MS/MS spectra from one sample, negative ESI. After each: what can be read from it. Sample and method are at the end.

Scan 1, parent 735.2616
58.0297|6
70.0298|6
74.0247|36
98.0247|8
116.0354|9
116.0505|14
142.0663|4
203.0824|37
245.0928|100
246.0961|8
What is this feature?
Low-mass fragments fit 116.0505 C8H6N-, 116.0354 C4H6NO3-, 98.0247 C4H4NO2-, 74.0247 C2H4NO2-, 70.0298 C3H4NO-, 58.0297 C2H4NO-. Possible markers: 74.0247 (glycinate). No formula scored well. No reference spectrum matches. CE 27.5.

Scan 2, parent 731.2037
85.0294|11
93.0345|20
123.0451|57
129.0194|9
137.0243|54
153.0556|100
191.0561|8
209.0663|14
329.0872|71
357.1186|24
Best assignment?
Ion formula probably C31H39O20-. Estimated probability 0.53. CE 27.5.
Assigned peaks: 209.0663 C7H13O7- | 191.0561 C7H11O6- | 153.0556 C8H9O3- | 137.0243 C7H5O3- | 129.0194 C5H5O4- | 123.0451 C7H7O2- | 93.0345 C6H5O- | 85.0294 C4H5O2-

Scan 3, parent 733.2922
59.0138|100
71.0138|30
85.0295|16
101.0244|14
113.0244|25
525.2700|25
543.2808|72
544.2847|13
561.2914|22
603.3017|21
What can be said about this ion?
Ion formula probably C33H49O18-. Estimated probability 0.77. CE 27.5.
Assigned peaks: 603.3017 C29H47O13- | 561.2914 C27H45O12- | 543.2808 C27H43O11- | 525.2700 C27H41O10- | 113.0244 C5H5O3- | 101.0244 C4H5O3- | 85.0295 C4H5O2- | 71.0138 C3H3O2- | 59.0138 C2H3O2-

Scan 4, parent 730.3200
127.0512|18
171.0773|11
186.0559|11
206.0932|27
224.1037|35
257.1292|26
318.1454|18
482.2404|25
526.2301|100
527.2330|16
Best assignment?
Low-mass fragments fit 171.0773 C7H11N2O3-, 127.0512 C5H7N2O2-. No formula scored well. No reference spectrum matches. CE 27.5.

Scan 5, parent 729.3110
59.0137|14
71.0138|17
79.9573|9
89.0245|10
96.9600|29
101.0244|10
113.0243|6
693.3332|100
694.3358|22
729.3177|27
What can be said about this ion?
Low-mass fragments fit 113.0243 C5H5O3-, 101.0244 C4H5O3-, 89.0245 C3H5O3-, 71.0138 C3H3O2-, 59.0137 C2H3O2-. No formula scored well. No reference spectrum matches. CE 27.5.

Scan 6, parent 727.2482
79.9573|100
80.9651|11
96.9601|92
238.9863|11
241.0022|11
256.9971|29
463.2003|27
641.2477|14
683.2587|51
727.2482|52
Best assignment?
Mass differences fit CO2 to 683.2587, C3H2O3 to 641.2477. Ranked ion formulas (unconfirmed): C35H43N4O9S2- (score 0.13, explains 96%). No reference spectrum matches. CE 27.5.

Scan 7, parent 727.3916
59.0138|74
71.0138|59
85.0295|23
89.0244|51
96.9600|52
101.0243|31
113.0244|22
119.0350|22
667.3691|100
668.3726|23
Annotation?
C37H59O14-; most likely C35H56O12 as [M+CH3COO]-. No structure assigned. Estimated probability 0.76. CE 27.5.
Assigned peaks: 667.3691 C35H55O12- loss of C2H4O2 | 119.0350 C4H7O4- | 113.0244 C5H5O3- | 101.0243 C4H5O3- | 89.0244 C3H5O3- | 85.0295 C4H5O2- | 71.0138 C3H3O2- | 59.0138 C2H3O2-

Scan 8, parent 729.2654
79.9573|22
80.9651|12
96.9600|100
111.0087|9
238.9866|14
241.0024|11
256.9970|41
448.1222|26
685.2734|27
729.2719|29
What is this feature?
Low-mass fragments fit 111.0087 C5H3O3-. No formula scored well. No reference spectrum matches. CE 27.5.

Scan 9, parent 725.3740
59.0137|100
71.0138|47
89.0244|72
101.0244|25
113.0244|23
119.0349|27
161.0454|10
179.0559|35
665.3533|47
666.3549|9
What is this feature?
Ion formula probably C37H57O14-. Estimated probability 0.73. CE 27.5.
Assigned peaks: 179.0559 C6H11O6- | 161.0454 C6H9O5- | 119.0349 C4H7O4- | 113.0244 C5H5O3- | 101.0244 C4H5O3- | 89.0244 C3H5O3- | 71.0138 C3H3O2- | 59.0137 C2H3O2-

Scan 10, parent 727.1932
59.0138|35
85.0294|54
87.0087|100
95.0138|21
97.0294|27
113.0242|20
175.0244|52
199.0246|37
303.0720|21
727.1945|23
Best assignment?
C28H39O22-; most likely C28H40O22 as [M-H]-. No structure assigned. Estimated probability 0.75. CE 27.5.
Assigned peaks: 727.1945 C28H39O22- precursor | 303.0720 C12H15O9- | 199.0246 C8H7O6- | 175.0244 C6H7O6- | 113.0242 C5H5O3- | 97.0294 C5H5O2- | 95.0138 C5H3O2- | 87.0087 C3H3O3- | 85.0294 C4H5O2- | 59.0138 C2H3O2-

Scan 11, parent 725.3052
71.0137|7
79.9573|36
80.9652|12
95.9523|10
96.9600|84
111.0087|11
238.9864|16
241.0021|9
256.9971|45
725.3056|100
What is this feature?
Low-mass fragments fit 111.0087 C5H3O3-, 71.0137 C3H3O2-. No formula scored well. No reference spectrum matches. CE 27.5.

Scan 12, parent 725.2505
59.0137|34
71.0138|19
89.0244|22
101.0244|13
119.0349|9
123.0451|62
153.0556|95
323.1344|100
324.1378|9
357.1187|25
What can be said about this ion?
Ion formula probably C30H45O20-. Estimated probability 0.77. CE 27.5.
Assigned peaks: 357.1187 C16H21O9- | 323.1344 C13H23O9- | 153.0556 C8H9O3- | 123.0451 C7H7O2- | 119.0349 C4H7O4- | 101.0244 C4H5O3- | 89.0244 C3H5O3- | 71.0138 C3H3O2- | 59.0137 C2H3O2-

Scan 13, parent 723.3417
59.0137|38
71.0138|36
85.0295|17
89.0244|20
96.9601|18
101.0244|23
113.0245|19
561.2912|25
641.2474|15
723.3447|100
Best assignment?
C33H55O17-; most likely C33H56O17 as [M-H]-. No structure assigned. Estimated probability 0.82. CE 27.5.
Assigned peaks: 723.3447 C33H55O17- precursor | 561.2912 C27H45O12- | 113.0245 C5H5O3- | 101.0244 C4H5O3- | 89.0244 C3H5O3- | 85.0295 C4H5O2- | 71.0138 C3H3O2- | 59.0137 C2H3O2-

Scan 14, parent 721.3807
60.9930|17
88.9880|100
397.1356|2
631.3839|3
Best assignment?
Ion formula probably C38H57O13-. Estimated probability 0.53. CE 27.5.
Assigned peaks: 88.9880 C2HO4- | 60.9930 CHO3-

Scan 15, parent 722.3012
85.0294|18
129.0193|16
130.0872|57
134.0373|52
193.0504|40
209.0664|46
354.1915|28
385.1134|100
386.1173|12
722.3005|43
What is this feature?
Low-mass fragments fit 130.0872 C6H12NO2-, 85.0294 C4H5O2-. No formula scored well. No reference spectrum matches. CE 27.5.

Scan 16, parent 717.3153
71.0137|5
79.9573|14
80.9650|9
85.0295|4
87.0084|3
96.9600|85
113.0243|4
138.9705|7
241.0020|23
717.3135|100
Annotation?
Ranked ion formulas (unconfirmed): C39H49N4O5S2- (score 0.56, explains 95%). The first would be C39H50N4O5S2 as [M-H]-. If C39H49N4O5S2-: main product ions: 138.9705 C2H3O5S-, 113.0243 C5H5O3-, 96.9600 HO4S-, 85.0295 C4H5O2-, 80.9650 HO3S-, 71.0137 C3H3O2-. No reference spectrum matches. CE 27.5.

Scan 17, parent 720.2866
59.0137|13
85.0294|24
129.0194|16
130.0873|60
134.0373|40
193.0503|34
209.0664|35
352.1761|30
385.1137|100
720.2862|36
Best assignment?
Low-mass fragments fit 130.0873 C6H12NO2-, 129.0194 C5H5O4-, 85.0294 C4H5O2-, 59.0137 C2H3O2-. No formula scored well. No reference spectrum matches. CE 27.5.

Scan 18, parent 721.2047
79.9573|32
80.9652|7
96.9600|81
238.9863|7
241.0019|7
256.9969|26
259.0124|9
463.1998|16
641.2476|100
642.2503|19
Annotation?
Mass differences fit SO3 to 641.2476. No formula scored well. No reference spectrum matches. CE 27.5.

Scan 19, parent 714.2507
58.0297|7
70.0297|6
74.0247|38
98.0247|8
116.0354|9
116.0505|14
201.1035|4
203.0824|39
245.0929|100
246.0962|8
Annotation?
Low-mass fragments fit 116.0505 C8H6N-, 116.0354 C4H6NO3-, 98.0247 C4H4NO2-, 74.0247 C2H4NO2-, 70.0297 C3H4NO-, 58.0297 C2H4NO-. Possible markers: 74.0247 (glycinate). No formula scored well. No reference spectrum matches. CE 27.5.

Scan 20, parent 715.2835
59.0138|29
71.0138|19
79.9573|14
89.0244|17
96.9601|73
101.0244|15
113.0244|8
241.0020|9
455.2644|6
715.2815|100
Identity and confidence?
Low-mass fragments fit 113.0244 C5H5O3-, 101.0244 C4H5O3-, 89.0244 C3H5O3-, 71.0138 C3H3O2-, 59.0138 C2H3O2-. Possible markers: 89.0244 (lactate). No formula scored well. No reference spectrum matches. CE 27.5.

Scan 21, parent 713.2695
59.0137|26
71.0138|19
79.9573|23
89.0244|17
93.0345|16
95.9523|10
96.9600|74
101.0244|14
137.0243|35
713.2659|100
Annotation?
Low-mass fragments fit 137.0243 C7H5O3-, 101.0244 C4H5O3-, 93.0345 C6H5O-, 89.0244 C3H5O3-, 71.0138 C3H3O2-, 59.0137 C2H3O2-. Possible markers: 137.0243 (hydroxybenzoate), 93.0345 (phenolate), 89.0244 (lactate). No formula scored well. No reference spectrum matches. CE 27.5.

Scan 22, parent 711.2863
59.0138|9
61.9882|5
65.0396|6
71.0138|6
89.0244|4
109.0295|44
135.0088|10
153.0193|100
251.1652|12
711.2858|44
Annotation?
Ion formula probably C34H47O16-. Estimated probability 0.53. CE 27.5.
Assigned peaks: 711.2858 C34H47O16- precursor | 251.1652 C15H23O3- | 153.0193 C7H5O4- | 109.0295 C6H5O2- | 71.0138 C3H3O2- | 65.0396 C5H5- | 59.0138 C2H3O2-

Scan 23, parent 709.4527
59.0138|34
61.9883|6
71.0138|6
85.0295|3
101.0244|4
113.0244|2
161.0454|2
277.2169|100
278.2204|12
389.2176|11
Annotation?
Low-mass fragments fit 71.0138 C3H3O2-, 59.0138 C2H3O2-. No formula scored well. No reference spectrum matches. CE 27.5.

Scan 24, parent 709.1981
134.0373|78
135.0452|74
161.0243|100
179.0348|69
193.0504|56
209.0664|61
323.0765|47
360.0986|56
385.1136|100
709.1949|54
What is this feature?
No formula scored well. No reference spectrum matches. CE 27.5.

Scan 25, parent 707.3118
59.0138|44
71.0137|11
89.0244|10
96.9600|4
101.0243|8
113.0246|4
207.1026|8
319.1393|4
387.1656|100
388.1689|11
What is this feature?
Low-mass fragments fit 101.0243 C4H5O3-, 89.0244 C3H5O3-, 71.0137 C3H3O2-, 59.0138 C2H3O2-. No formula scored well. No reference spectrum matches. CE 27.5.

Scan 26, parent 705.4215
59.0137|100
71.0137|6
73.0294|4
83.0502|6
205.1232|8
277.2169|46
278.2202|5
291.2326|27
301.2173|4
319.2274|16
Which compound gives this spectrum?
Low-mass fragments fit 83.0502 C5H7O-, 71.0137 C3H3O2-, 59.0137 C2H3O2-. No formula scored well. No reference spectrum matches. CE 27.5.

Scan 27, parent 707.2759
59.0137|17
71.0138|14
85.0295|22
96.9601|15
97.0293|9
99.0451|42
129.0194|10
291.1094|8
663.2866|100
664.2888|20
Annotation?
Mass differences fit CO2 to 663.2866. Low-mass fragments fit 129.0194 C5H5O4-, 99.0451 C5H7O2-, 97.0293 C5H5O2-, 85.0295 C4H5O2-, 71.0138 C3H3O2-, 59.0137 C2H3O2-. Ranked ion formulas (unconfirmed): C36H43N4O9S- (score 0.09, explains 94%). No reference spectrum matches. CE 27.5.

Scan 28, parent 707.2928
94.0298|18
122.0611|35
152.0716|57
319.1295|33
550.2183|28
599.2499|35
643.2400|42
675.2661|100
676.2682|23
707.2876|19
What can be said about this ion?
C36H43N4O11-; most likely C36H44N4O11 as [M-H]-. No structure assigned. CE 27.5.

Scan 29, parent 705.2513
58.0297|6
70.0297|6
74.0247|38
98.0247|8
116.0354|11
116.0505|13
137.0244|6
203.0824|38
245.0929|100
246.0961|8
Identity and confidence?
Low-mass fragments fit 137.0244 C7H5O3-, 116.0505 C8H6N-, 116.0354 C4H6NO3-, 98.0247 C4H4NO2-, 74.0247 C2H4NO2-, 70.0297 C3H4NO-, 58.0297 C2H4NO-. Possible markers: 74.0247 (glycinate). No formula scored well. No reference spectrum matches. CE 27.5.

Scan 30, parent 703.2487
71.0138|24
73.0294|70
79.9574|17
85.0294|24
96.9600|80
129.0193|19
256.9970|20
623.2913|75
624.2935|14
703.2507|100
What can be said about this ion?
Mass differences fit SO3 to 623.2913. Low-mass fragments fit 85.0294 C4H5O2-, 73.0294 C3H5O2-, 71.0138 C3H3O2-. No formula scored well. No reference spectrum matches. CE 27.5.

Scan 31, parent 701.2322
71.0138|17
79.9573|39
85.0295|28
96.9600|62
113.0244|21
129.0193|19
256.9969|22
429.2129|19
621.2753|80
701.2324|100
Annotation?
Mass differences fit SO3 to 621.2753. Low-mass fragments fit 113.0244 C5H5O3-, 85.0295 C4H5O2-, 71.0138 C3H3O2-. Possible markers: 113.0244 (hexuronic acid or hexose fragment). No formula scored well. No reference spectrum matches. CE 27.5.

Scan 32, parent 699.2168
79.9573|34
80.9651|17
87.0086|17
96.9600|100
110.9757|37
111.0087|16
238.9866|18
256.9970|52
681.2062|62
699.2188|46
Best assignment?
Mass differences fit H2O to 681.2062. Low-mass fragments fit 111.0087 C5H3O3-, 87.0086 C3H3O3-. No formula scored well. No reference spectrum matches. CE 27.5.

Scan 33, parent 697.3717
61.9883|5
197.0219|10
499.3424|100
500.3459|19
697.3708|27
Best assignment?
Ranked ion formulas (unconfirmed): C39H57N2O5S2- (score 0.31, explains 100%). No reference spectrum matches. CE 27.5.

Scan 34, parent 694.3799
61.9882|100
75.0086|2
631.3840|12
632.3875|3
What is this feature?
Ranked ion formulas (unconfirmed): C29H61NO15P- (score 0.39, explains 100%). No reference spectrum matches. CE 27.5.

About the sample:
Species named by the depositors: Bassia scoparia
Mass spectrometer: Q Exactive
Project: Reference metabolome of Bassia scoparia, several tissues, redundant spectra removed
